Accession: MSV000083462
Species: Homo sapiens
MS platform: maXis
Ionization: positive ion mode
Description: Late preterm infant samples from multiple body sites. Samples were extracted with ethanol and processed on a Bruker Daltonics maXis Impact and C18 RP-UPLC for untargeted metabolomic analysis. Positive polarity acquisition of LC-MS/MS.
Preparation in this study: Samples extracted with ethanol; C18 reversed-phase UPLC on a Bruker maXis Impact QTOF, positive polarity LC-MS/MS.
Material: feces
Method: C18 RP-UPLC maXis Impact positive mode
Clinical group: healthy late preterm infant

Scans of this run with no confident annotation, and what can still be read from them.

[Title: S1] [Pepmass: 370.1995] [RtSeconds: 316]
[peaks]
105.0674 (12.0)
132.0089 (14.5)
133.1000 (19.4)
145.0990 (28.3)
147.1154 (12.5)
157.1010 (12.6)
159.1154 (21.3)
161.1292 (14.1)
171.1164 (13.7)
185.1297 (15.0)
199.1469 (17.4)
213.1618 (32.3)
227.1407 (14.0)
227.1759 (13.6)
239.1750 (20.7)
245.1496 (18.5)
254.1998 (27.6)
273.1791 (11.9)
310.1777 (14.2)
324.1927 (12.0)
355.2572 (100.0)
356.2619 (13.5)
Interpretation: Neutral losses: CH2O2 to 324.1927, C2H4O2 to 310.1777. No confident formula. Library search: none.

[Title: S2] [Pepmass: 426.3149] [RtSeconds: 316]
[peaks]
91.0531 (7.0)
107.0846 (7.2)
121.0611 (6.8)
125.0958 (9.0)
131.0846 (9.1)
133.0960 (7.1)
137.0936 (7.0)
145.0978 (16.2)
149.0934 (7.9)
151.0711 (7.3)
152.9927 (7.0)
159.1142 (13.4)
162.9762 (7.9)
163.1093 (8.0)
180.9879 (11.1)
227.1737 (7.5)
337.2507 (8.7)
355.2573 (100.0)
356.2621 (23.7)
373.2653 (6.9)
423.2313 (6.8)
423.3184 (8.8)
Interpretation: Tentative composition C24H42NO5+. What was isolated is the M+2 isotope of that ion.

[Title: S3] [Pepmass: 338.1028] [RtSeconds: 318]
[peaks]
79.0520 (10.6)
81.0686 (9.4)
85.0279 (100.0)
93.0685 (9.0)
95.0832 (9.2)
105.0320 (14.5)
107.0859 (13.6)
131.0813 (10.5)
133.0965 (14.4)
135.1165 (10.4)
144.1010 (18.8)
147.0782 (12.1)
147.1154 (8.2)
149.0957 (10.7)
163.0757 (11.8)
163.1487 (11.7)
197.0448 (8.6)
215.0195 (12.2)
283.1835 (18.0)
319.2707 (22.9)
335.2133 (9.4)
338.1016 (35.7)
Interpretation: Low-mass fragments fit 163.1487 C12H19+, 107.0859 C8H11+. No confident formula. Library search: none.

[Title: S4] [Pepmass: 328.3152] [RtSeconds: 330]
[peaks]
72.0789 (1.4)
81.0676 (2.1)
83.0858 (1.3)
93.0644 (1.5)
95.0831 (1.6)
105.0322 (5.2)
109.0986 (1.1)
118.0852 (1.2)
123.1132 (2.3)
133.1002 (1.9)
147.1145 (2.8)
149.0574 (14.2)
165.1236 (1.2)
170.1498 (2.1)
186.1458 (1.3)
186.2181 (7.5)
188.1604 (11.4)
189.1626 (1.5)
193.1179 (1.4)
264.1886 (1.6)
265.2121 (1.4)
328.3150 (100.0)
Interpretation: Low-mass fragments fit 118.0852 C5H12NO2+, 83.0858 C6H11+, 72.0789 C4H10N+. No confident formula. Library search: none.

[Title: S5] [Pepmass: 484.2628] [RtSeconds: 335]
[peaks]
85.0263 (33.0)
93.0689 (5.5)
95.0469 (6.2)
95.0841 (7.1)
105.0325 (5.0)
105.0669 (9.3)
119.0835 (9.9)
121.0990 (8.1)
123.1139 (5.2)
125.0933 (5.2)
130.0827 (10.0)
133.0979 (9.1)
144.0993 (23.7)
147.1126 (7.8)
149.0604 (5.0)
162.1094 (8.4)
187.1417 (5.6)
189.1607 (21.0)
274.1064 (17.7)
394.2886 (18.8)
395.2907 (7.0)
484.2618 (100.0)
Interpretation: No confident formula. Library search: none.

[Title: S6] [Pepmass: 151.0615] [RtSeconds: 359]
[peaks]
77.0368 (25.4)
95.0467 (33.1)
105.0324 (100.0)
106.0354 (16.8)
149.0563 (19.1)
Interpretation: Likely formula C6H6N4O ([M+H]+, ion C6H7N4O+). This scan alone may not settle the call.

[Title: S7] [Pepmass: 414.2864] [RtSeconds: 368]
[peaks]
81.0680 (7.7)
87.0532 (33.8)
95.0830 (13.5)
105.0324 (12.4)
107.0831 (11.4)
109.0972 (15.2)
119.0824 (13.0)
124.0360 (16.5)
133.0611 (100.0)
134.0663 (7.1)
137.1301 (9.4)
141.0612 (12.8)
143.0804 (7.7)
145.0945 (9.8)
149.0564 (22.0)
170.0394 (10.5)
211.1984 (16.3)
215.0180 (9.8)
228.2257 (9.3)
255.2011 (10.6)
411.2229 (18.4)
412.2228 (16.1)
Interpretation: Low-mass fragments fit 87.0532 C3H7N2O+. No confident formula. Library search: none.

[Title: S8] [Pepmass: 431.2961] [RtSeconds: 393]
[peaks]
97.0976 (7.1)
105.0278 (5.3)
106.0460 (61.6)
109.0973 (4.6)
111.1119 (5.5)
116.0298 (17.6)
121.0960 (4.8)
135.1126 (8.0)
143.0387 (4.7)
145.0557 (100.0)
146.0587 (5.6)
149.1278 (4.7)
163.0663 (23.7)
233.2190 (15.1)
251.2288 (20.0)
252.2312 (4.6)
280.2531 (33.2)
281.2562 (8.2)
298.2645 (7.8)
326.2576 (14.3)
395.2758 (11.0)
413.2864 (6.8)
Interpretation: Neutral losses: 2 H2O to 395.2758, C6H12O6 to 251.2288. No confident formula. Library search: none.
